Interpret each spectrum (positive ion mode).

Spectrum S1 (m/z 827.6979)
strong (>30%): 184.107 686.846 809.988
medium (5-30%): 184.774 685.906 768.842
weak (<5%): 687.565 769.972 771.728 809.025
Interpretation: Best ion formula, uncertain: C48H96N2O6P+. Much of the strong signal is not assigned to this ion. Elutes at 3752 s.

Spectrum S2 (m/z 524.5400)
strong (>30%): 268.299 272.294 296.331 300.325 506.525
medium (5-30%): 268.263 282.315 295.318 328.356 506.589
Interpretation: Assigned ions: 300.325 C19H42NO+, 272.294 C17H38NO+. Best ion formula, uncertain: C34H70NO2+. Elutes at 3756 s.

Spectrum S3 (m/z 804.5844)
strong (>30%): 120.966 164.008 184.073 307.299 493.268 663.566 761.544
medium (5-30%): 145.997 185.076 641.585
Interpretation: Mass differences fit C2H8NO4P to 663.566. Best ion formula, uncertain: C45H84NNaO7P+. Likely class: Glycerophospholipids. Elutes at 3763 s.

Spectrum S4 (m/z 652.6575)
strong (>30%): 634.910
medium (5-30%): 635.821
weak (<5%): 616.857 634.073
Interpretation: Best ion formula, uncertain: C42H86NO3+. Much of the strong signal is not assigned to this ion. Elutes at 3772 s.

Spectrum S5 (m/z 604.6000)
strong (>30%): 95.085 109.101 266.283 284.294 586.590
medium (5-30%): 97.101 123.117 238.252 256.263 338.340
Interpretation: Mass differences fit H2O to 586.590. Fragments: 586.590 C40H76NO+, 284.294 C18H38NO+, 266.283 C18H36N+, 95.085 C7H11+. Ion C40H78NO2+, likely [M+H-H2O]+ of C40H79NO3; structure open. Likely class: Sphingolipids. Elutes at 3788 s.

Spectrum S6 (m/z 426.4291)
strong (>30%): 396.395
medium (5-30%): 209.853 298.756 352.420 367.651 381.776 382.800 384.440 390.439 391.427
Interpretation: Best ion formula, uncertain: C27H56NO2+. Elutes at 3794 s.

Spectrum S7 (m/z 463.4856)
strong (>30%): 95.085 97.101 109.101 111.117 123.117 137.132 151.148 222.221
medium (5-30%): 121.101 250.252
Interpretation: Fragments: 123.117 C9H15+, 109.101 C8H13+, 97.101 C7H13+, 95.085 C7H11+. Best ion formula, uncertain: C32H63O+. Elutes at 3804 s.
Candidates for C32H62O [M+H]+, with the chance of each: 0.11 dotriacont-23-en-2-one, CCCCCCCCC=CCCCCCCCCCCCCCCCCCCCCC(C)=O; 0.89 not listed

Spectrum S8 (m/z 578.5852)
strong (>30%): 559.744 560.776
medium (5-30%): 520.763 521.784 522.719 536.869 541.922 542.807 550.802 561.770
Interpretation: Best ion formula, uncertain: C38H76NO2+. Elutes at 3821 s.

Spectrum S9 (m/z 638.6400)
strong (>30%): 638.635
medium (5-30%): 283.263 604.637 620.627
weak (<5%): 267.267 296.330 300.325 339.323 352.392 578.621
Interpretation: Mass differences fit C2H4O2 to 578.621. No formula scored well. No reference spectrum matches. Elutes at 3824 s.

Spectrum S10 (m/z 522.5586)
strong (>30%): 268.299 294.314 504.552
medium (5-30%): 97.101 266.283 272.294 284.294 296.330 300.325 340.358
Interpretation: Formula candidates: C35H72NO+, score 0.90. Top candidate: [M+H]+ of C35H71NO. Under C35H72NO+: main product ions: 504.552 C35H70N+, 300.325 C19H42NO+, 296.330 C20H42N+, 294.314 C20H40N+, 268.299 C18H38N+, 266.283 C18H36N+. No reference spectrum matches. Elutes at 3848 s.

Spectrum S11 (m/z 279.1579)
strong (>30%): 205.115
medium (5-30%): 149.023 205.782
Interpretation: Best ion formula, uncertain: C16H23O4+. Much of the strong signal is not assigned to this ion. Elutes at 3868 s.

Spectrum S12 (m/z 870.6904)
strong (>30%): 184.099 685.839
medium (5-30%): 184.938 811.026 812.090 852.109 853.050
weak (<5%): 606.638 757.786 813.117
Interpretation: Best ion formula, uncertain: C50H97NO8P+. This scan alone may not settle the call. Much of the strong signal is not assigned to this ion. Elutes at 3878 s.

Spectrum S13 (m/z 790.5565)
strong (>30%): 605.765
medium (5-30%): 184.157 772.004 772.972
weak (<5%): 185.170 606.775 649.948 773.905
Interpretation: Best ion formula, uncertain: C42H81NO10P+. This scan alone may not settle the call. Much of the strong signal is not assigned to this ion. Elutes at 3929 s.

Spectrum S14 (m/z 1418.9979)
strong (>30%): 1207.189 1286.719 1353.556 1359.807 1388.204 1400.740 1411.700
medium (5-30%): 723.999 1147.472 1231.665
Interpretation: Best ion formula, uncertain: C77H146NO17P2+. Another ion of the same compound would help confirm this. Much of the strong signal is not assigned to this ion. Elutes at 3976 s.

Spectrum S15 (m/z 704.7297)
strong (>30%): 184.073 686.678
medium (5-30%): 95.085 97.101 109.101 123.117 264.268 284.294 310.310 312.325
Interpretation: Fragments with one fitting formula: 123.117 C9H15+, 109.101 C8H13+, 97.101 C7H13+, 95.085 C7H11+. No formula scored well. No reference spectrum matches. Elutes at 3998 s.

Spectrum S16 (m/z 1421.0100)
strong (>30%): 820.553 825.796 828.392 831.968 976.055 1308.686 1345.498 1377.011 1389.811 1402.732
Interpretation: Best ion formula, uncertain: C77H148NO17P2+. Another ion of the same compound would help confirm this. Much of the strong signal is not assigned to this ion. Elutes at 4013 s.

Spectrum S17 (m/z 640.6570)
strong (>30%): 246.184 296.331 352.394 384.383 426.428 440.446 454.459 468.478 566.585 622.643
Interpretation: Fragment formulas: 454.459 C29H60NO2+, 440.446 C28H58NO2+, 296.331 C20H42N+. Best ion formula, uncertain: C41H86NO3+. Elutes at 4014 s.

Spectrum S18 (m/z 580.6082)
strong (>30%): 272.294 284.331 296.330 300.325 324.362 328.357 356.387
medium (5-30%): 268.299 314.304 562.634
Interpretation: No formula scored well. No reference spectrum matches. Elutes at 4022 s.

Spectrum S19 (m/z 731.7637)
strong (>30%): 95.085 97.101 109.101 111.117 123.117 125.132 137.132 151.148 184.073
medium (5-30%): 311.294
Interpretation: Fragments with one fitting formula: 151.148 C11H19+, 137.132 C10H17+, 125.132 C9H17+, 123.117 C9H15+, 111.117 C8H15+, 109.101 C8H13+, 97.101 C7H13+, 95.085 C7H11+. No formula scored well. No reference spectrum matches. Elutes at 4034 s.

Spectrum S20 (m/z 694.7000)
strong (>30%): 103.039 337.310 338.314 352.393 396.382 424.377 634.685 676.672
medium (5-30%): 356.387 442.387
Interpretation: Fragments: 396.382 C25H50NO2+, 352.393 C24H50N+, 337.310 C22H41O2+, 103.039 C4H7O3+. Tentatively the lipid Cer 45:0;O2 (C45H91NO3, [M+H]+). Elutes at 4038 s.

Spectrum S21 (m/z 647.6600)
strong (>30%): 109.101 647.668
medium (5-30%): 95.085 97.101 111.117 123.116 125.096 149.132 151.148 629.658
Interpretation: Fragments with one fitting formula: 151.148 C11H19+, 149.132 C11H17+, 123.116 C9H15+, 111.117 C8H15+, 109.101 C8H13+, 97.101 C7H13+, 95.085 C7H11+. No formula scored well. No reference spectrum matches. Elutes at 4070 s.

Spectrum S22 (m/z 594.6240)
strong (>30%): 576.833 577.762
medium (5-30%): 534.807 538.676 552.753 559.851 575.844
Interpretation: Reads as inorganic or metal-containing ion. Elutes at 4090 s.

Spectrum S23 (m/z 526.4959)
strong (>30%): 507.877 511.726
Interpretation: Reads as inorganic or metal-containing ion. This scan alone may not settle the call. Elutes at 4092 s.

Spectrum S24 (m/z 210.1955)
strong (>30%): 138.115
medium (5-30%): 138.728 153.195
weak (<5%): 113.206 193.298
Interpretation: Best ion formula, uncertain: C12H24N3+. Elutes at 4121 s.

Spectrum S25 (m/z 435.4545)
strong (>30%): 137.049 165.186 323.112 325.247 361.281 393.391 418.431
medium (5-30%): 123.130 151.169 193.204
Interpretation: Composition C30H59O+; not identified further. This scan alone may not settle the call. Much of the strong signal is not assigned to this ion. Elutes at 4137 s.

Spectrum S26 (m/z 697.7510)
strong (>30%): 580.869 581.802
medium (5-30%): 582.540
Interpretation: Reads as inorganic or metal-containing ion. This scan alone may not settle the call. Elutes at 4184 s.

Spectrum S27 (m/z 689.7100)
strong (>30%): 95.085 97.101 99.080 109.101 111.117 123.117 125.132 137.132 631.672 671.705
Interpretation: Formula candidates: C47H93O2+, score 0.53. Top candidate: [M+H]+ of C47H92O2. Under C47H93O2+: main product ions: 631.672 C44H87O+, 123.117 C9H15+, 111.117 C8H15+, 109.101 C8H13+, 97.101 C7H13+, 95.085 C7H11+. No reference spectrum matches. Elutes at 4206 s.

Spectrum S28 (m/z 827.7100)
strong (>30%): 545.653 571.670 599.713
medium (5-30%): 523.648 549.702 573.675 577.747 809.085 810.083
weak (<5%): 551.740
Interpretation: Composition C51H96NaO6+; not identified further. This scan alone may not settle the call. Elutes at 4241 s.

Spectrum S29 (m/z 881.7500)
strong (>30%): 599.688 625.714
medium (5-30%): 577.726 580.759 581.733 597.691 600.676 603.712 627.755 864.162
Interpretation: Composition C55H102NaO6+; not identified further. This scan alone may not settle the call. Elutes at 4296 s.

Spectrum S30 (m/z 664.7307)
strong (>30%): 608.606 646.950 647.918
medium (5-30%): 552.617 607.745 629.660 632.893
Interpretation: Reads as inorganic or metal-containing ion. Elutes at 4299 s.

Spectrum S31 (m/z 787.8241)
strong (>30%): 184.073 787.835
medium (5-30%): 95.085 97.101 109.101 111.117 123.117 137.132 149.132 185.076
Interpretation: Fragments with one fitting formula: 149.132 C11H17+, 137.132 C10H17+, 123.117 C9H15+, 111.117 C8H15+, 109.101 C8H13+, 97.101 C7H13+, 95.085 C7H11+. No formula scored well. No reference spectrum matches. Elutes at 4307 s.

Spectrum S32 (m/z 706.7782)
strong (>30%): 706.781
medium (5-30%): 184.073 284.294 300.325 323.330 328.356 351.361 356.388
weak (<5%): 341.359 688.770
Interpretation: Mass differences fit H2O to 688.770. No formula scored well. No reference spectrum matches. Elutes at 4311 s.

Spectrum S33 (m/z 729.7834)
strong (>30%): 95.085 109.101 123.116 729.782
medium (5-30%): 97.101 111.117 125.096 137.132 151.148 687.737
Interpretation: Mass differences fit C3H6 to 687.737. Formula candidates: C51H101O+, score 0.73. Top candidate: [M+H]+ of C51H100O. Under C51H101O+: peaks explained: 123.116 C9H15+, 109.101 C8H13+. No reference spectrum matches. Elutes at 4317 s.

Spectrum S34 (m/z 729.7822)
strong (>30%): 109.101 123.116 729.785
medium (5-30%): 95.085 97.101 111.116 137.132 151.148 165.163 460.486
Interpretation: Formula candidates: C51H101O+, score 0.57. Top candidate: [M+H]+ of C51H100O. Under C51H101O+: peaks explained: 123.116 C9H15+, 109.101 C8H13+, 97.101 C7H13+, 95.085 C7H11+. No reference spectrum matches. Elutes at 4379 s.

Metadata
Organism or sample type: Homo sapiens
Instrument: LTQ Orbitrap Velos
Preparation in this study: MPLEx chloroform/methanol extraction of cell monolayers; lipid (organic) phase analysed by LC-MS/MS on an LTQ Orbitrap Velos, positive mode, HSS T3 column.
Sample metadata: treatment: icMERS-CoV infection; time: 24 h; method: lipidomics LC-MS/MS positive mode, HSS T3 column, LTQ Orbitrap Velos; material: primary human airway epithelial cells
Study: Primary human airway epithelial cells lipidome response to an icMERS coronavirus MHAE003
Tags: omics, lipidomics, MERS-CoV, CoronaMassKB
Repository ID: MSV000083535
